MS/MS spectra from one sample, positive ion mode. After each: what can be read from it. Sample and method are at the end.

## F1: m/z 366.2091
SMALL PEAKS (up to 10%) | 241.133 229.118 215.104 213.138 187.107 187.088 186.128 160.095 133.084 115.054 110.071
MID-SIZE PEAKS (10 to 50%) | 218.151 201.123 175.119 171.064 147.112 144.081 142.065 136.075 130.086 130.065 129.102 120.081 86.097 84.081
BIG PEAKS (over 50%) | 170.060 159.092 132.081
Low-mass fragments fit 86.097 C5H12N+, 84.081 C5H10N+. Commonly read as 86.097 (leucine or isoleucine immonium), 84.081 (lysine or pipecolate immonium), though other structures fit. Eluted at 205 s.

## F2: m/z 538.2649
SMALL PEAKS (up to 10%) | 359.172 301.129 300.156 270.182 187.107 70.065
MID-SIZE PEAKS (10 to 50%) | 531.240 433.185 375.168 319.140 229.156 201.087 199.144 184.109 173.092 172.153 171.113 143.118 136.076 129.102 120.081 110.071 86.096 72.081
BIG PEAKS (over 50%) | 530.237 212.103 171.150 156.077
Low-mass fragments fit 86.096 C5H12N+, 72.081 C4H10N+, 70.065 C4H8N+. Eluted at 205 s.

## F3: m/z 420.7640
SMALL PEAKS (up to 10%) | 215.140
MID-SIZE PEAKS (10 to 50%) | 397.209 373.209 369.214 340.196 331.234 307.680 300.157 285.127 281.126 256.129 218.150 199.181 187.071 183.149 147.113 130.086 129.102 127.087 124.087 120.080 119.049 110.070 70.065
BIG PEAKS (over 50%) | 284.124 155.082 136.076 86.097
Low-mass fragments fit 86.097 C5H12N+, 70.065 C4H8N+. Commonly read as 86.097 (leucine or isoleucine immonium), 70.065 (proline immonium), though other structures fit. Eluted at 206 s.

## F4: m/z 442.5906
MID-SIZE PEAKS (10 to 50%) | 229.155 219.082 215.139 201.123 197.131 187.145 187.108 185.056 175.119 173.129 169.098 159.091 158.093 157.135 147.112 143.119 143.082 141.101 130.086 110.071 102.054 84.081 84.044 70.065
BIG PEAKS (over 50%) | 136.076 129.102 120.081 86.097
Low-mass fragments fit 102.054 C4H8NO2+, 86.097 C5H12N+, 84.081 C5H10N+, 70.065 C4H8N+. Commonly read as 86.097 (leucine or isoleucine immonium), 84.081 (lysine or pipecolate immonium), though other structures fit. Eluted at 206 s.

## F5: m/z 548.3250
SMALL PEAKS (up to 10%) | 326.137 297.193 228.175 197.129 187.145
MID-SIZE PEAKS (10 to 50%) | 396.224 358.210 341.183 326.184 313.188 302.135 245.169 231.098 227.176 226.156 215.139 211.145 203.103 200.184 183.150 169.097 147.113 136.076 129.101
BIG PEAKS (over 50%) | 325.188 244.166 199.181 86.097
Low-mass fragments fit 86.097 C5H12N+. Commonly read as 86.097 (leucine or isoleucine immonium), though other structures fit. Eluted at 207 s.

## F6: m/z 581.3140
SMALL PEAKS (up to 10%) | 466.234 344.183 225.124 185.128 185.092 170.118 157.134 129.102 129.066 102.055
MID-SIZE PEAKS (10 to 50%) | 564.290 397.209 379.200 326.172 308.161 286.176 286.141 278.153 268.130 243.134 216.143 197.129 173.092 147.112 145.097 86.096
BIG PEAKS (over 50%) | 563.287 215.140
Low-mass fragments fit 102.055 C4H8NO2+, 86.096 C5H12N+. Ranked ion formulas (unconfirmed): C28H45N4O9+, score 0.15. Eluted at 207 s.

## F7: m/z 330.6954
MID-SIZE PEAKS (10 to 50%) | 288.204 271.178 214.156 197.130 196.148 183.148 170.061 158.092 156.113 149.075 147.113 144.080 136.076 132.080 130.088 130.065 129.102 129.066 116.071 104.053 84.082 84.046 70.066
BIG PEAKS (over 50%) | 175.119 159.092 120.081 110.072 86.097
Low-mass fragments fit 116.071 C5H10NO2+, 86.097 C5H12N+, 84.082 C5H10N+, 84.046 C4H6NO+, 70.066 C4H8N+. Commonly read as 86.097 (leucine or isoleucine immonium), 84.082 (lysine or pipecolate immonium), 84.046 (glutamate or glutamine fragment), though other structures fit. Eluted at 208 s.

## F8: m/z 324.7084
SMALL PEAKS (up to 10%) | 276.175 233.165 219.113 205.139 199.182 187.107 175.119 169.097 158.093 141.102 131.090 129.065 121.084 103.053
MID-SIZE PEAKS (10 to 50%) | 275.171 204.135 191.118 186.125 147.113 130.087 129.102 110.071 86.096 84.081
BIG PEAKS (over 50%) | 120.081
Low-mass fragments fit 86.096 C5H12N+, 84.081 C5H10N+. Commonly read as 86.096 (leucine or isoleucine immonium), 84.081 (lysine or pipecolate immonium), though other structures fit. Eluted at 209 s.

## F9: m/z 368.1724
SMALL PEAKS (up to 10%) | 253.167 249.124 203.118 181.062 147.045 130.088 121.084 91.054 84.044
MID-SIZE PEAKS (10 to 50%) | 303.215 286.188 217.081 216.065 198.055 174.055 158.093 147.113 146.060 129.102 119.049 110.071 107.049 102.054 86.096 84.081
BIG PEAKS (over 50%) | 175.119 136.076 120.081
Low-mass fragments fit 102.054 C4H8NO2+, 86.096 C5H12N+, 84.081 C5H10N+. Commonly read as 84.081 (lysine or pipecolate immonium), though other structures fit. Eluted at 209 s.

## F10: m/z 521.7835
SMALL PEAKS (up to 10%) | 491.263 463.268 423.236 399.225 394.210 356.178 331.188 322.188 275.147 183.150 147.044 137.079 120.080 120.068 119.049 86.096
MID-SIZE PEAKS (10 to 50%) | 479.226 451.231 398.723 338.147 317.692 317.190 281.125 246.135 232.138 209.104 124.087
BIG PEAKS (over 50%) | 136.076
Low-mass fragments fit 86.096 C5H12N+. Eluted at 210 s.

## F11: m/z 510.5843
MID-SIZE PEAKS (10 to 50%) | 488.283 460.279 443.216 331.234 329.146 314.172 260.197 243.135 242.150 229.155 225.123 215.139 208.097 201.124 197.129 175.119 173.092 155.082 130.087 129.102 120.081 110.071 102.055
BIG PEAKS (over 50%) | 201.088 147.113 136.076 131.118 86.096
Low-mass fragments fit 102.055 C4H8NO2+, 86.096 C5H12N+. Commonly read as 86.096 (leucine or isoleucine immonium), though other structures fit. Eluted at 210 s.

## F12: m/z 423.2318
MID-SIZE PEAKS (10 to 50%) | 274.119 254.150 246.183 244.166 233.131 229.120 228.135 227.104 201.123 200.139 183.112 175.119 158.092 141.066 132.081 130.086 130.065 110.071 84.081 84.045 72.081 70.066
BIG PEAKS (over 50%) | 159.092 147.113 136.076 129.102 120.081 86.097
Low-mass fragments fit 86.097 C5H12N+, 84.081 C5H10N+, 84.045 C4H6NO+, 72.081 C4H10N+, 70.066 C4H8N+. Commonly read as 86.097 (leucine or isoleucine immonium), 84.081 (lysine or pipecolate immonium), 84.045 (glutamate or glutamine fragment), though other structures fit. Ranked ion formulas (unconfirmed): C25H31N2O4+, score 0.10. Eluted at 211 s.

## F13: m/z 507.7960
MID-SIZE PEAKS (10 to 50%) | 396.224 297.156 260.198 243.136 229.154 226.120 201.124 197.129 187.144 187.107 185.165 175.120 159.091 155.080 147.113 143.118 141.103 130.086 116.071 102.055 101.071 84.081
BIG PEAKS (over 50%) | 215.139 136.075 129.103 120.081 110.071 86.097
Low-mass fragments fit 116.071 C5H10NO2+, 102.055 C4H8NO2+, 101.071 C4H9N2O+, 86.097 C5H12N+, 84.081 C5H10N+. Commonly read as 86.097 (leucine or isoleucine immonium), 84.081 (lysine or pipecolate immonium), though other structures fit. Eluted at 212 s.

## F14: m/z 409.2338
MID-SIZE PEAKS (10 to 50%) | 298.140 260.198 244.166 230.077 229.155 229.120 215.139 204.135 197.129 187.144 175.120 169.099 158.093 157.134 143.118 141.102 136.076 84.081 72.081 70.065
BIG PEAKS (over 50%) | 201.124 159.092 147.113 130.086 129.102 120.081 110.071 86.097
Low-mass fragments fit 86.097 C5H12N+, 84.081 C5H10N+, 72.081 C4H10N+, 70.065 C4H8N+. Commonly read as 84.081 (lysine or pipecolate immonium), 70.065 (proline immonium), though other structures fit. Ranked ion formulas (unconfirmed): C21H33N2O6+, score 0.10. Eluted at 212 s.

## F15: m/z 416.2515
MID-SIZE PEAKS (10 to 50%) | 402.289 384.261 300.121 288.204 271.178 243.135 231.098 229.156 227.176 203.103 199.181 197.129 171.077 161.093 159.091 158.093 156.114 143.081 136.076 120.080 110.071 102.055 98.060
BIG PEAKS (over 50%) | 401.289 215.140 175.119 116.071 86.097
Low-mass fragments fit 116.071 C5H10NO2+, 102.055 C4H8NO2+, 86.097 C5H12N+. Commonly read as 86.097 (leucine or isoleucine immonium), though other structures fit. Eluted at 213 s.

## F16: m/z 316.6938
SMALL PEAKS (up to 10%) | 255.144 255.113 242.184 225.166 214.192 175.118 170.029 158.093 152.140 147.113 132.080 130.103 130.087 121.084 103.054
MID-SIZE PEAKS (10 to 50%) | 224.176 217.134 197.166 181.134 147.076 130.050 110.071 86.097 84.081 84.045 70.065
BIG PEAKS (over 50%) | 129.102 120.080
Low-mass fragments fit 86.097 C5H12N+, 84.081 C5H10N+, 70.065 C4H8N+. Commonly read as 84.081 (lysine or pipecolate immonium), though other structures fit. Eluted at 214 s.

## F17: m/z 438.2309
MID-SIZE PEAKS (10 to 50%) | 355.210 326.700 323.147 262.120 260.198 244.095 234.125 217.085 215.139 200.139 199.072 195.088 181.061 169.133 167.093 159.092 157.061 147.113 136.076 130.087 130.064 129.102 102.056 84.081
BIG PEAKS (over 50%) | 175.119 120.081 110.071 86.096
Low-mass fragments fit 102.056 C4H8NO2+, 86.096 C5H12N+, 84.081 C5H10N+. Commonly read as 86.096 (leucine or isoleucine immonium), 84.081 (lysine or pipecolate immonium), though other structures fit. Eluted at 214 s.

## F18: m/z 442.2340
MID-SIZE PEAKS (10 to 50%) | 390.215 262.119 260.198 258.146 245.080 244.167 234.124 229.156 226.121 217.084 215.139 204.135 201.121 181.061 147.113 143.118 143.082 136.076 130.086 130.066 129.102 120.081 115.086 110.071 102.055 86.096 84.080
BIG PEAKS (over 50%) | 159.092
Low-mass fragments fit 115.086 C5H11N2O+, 102.055 C4H8NO2+, 86.096 C5H12N+, 84.080 C5H10N+. Commonly read as 86.096 (leucine or isoleucine immonium), though other structures fit. Ranked ion formulas (unconfirmed): C24H32N3O5+, score 0.13. Eluted at 214 s.

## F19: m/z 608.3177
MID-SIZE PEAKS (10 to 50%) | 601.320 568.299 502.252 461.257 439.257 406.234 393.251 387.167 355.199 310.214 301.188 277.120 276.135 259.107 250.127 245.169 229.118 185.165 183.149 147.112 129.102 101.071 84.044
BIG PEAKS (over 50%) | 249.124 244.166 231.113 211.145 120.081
Low-mass fragments fit 101.071 C4H9N2O+. Eluted at 215 s.

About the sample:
Organism or sample type: Mus musculus
Acquired on: impact
Method: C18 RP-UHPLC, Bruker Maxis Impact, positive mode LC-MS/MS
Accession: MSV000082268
